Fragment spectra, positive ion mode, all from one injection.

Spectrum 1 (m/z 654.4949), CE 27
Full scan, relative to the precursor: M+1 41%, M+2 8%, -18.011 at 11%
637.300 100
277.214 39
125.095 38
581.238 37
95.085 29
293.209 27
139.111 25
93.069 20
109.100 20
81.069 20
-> By mass alone: 139.111 C9H15O+, 125.095 C8H13O+, 109.100 C8H13+, 95.085 C7H11+, 93.069 C7H9+, 81.069 C6H9+. No confident formula. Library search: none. Retention time: 410 s.

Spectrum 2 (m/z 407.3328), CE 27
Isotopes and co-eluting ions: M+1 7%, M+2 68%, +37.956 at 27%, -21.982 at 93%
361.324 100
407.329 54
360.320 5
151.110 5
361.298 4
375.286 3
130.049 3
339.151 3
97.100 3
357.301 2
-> Ion formula probably C23H45NNaO3+. The selected precursor is its M+1 isotope peak. Retention time: 412 s.

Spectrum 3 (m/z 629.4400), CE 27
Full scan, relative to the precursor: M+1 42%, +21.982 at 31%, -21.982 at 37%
629.434 100 C36H62NaO7+ precursor
263.123 12 C13H20NaO4+
317.206 10 C18H30NaO3+
133.085 10
89.059 9
335.217 9 C18H32NaO4+
247.128 7 C13H20NaO3+
351.212 6 C18H32NaO5+
175.108 5 C10H16NaO+
487.336 5 C28H48NaO5+ (C8H14O2 lost)
-> Ion formula probably C36H62NaO7+. Retention time: 412 s.

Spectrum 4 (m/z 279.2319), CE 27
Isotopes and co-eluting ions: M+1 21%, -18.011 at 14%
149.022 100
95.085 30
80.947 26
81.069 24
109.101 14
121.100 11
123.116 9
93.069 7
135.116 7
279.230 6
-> Composition C18H31O2+; not identified further. Some main peaks are unassigned, so the spectrum may be mixed. Retention time: 410 s.

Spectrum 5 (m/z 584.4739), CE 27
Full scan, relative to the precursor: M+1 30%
133.085 100 C6H13O3+
89.059 85 C4H9O2+
177.111 38 C8H17O4+
371.225 34 C16H35O9+
87.043 8 C4H7O2+
145.944 6
124.042 6
518.997 5
327.200 5 C14H31O8+
467.911 5
-> Tentatively CCCCCCCCCCCCCCOCCOCCOCCOCCOCCOCCOCCOCCO or a related isomer (C30H62O9, [M+NH4]+). Class: Organooxygen compounds. Retention time: 408 s.
Structure candidates for C30H62O9 [M+NH4]+, most likely first: CCCCCCCCCCCCCCOCCOCCOCCOCCOCCOCCOCCOCCO: 0.59 | other: 0.41

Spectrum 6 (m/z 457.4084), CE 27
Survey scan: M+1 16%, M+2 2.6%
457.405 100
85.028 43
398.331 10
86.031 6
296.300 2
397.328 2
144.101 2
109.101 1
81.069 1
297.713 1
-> Composition C27H54NO4+; not identified further. Class: Fatty Acyls. The selected precursor is its M+1 isotope peak. Retention time: 408 s.

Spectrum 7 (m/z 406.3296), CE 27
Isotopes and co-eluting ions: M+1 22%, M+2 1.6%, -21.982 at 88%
360.321 100 C22H43NNaO+ (CH2O2 lost)
406.326 58 C23H45NNaO3+ precursor
-> Ion formula probably C23H45NNaO3+. This scan alone may not settle the call. Retention time: 411 s.
Structure candidates for C23H45NO3 [M+Na]+, most likely first: Serinolamide A, CCCCCCCCCCCCCC=CCCC(=O)N(C)C(CO)COC: 0.17 | other: 0.83

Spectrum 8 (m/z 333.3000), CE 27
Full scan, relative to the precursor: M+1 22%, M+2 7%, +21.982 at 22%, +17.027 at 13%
85.101 100 C6H13+
148.845 25
117.090 18 C6H13O2+
148.854 13
148.834 13
204.863 9
239.995 8
304.916 8
252.968 8
142.177 8
-> Ion formula probably C19H41O4+. Retention time: 411 s.
Structure candidates for C19H40O4 [M+H]+, most likely first: 2-[2-(2-tridecoxyethoxy)ethoxy]ethanol, CCCCCCCCCCCCCOCCOCCOCCO: 0.09 | 1-[1-(1-decoxypropan-2-yloxy)propan-2-yloxy]propan-2-ol, CCCCCCCCCCOCC(C)OCC(C)OCC(C)O: 0.09 | other: 0.82

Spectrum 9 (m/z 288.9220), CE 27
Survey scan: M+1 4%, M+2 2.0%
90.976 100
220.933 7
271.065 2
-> Reads as inorganic or metal-containing ion. Retention time: 410 s.

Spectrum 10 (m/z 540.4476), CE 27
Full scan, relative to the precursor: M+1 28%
133.085 100
89.059 82
327.199 50 C14H31O8+
177.111 20
239.147 10 C10H23O6+
455.332 7
103.038 6 C4H7O3+
123.853 5
90.977 5
490.858 5
-> Tentatively CCCCCCCCCCCCCCOCCOCCOCCOCCOCCOCCOCCO or a related isomer (C28H58O8, [M+NH4]+). Class: Organooxygen compounds. Retention time: 408 s.
Structure candidates for C28H58O8 [M+NH4]+, most likely first: CCCCCCCCCCCCCCOCCOCCOCCOCCOCCOCCOCCO: 0.60 | other: 0.40

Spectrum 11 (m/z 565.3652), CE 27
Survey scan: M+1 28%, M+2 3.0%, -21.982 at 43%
565.360 100 C29H54N2NaO5S+ precursor
547.350 2 C29H52N2NaO4S+ (H2O lost)
435.299 1 C23H44N2NaO2S+ (C6H10O3 lost)
-> Ion C29H54N2NaO5S+, likely [M+Na]+ of C29H54N2O5S; structure open. Class: Fatty Acyls. This ion alone may not settle the call. Retention time: 409 s.

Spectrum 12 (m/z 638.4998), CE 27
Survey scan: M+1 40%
293.208 100 C18H29O3+
164.919 58
277.215 49 C18H29O2+
343.224 41 C22H31O3+
81.069 39 C6H9+
125.095 39 C8H13O+
121.100 36 C9H13+
603.459 35 C37H63O6+ (H2O + NH3 lost)
97.101 32 C7H13+
95.085 30 C7H11+
-> Ion C37H68NO7+, likely [M+NH4]+ of C37H64O7; structure open. This scan alone may not settle the call. Retention time: 408 s.
Structure candidates for C37H64O7 [M+NH4]+, most likely first: CCCCCC1OC1CC=CCCCCCCCC(=O)OCOC(=O)CCCCCCCC1OC1CC1OC1CCCCC (in silico): 0.09 | CCCCCC=CCC1OC1CCCCCCCC(=O)OCOC(=O)CCCCCCCC1OC1CC1OC1CCCCC (in silico): 0.03 | other: 0.88

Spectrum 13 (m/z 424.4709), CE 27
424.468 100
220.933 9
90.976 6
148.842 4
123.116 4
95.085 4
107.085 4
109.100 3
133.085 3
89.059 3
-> By mass alone: 123.116 C9H15+, 109.100 C8H13+, 107.085 C8H11+, 95.085 C7H11+, 89.059 C4H9O2+. No confident formula. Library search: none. The spectrum may be mixed. Retention time: 409 s.

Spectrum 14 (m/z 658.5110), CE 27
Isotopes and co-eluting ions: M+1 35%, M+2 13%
133.085 100 C6H13O3+
89.059 75 C4H9O2+
177.111 35 C8H17O4+
459.276 12 C20H43O11+ (C13H29N lost)
408.163 7
87.043 6 C4H7O2+
221.136 6 C10H21O5+
213.268 6
244.979 6
78.051 5
-> Ion C33H72NO11+, likely [M+NH4]+ of C33H68O11; structure open. Class: Organooxygen compounds. Retention time: 409 s.
Structure candidates for C33H68O11 [M+NH4]+, most likely first: C13-Alcohol-10-ethoxylate, CCCCCCCCCCCCCOCCOCCOCCOCCOCCOCCOCCOCCOCCOCCO: 0.23 | CCCCCCCCCCCC(C)OCCOCCOCCOCCOCCOCCOCCOCCOCCOCCO: 0.20 | CC(C)CCCCCCCCCCOCCOCCOCCOCCOCCOCCOCCOCCOCCOCCO: 0.05 | other: 0.52

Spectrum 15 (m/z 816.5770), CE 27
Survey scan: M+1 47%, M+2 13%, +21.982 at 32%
184.072 100 C5H15NO4P+
816.571 3 C44H83NO10P+ precursor
86.096 3
185.075 2
-> Ion formula probably C44H83NO10P+. Class: Glycerophospholipids. Retention time: 412 s.

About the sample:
Organism or sample type: Helicoverpa armigera
Acquired on: Thermo Fusion Tribrid Orbitrap
Run details: treatment: artificial diet (control); material: whole larvae; time: late response (48 h); medium: artificial diet; method: positive mode; sample source: Late
Data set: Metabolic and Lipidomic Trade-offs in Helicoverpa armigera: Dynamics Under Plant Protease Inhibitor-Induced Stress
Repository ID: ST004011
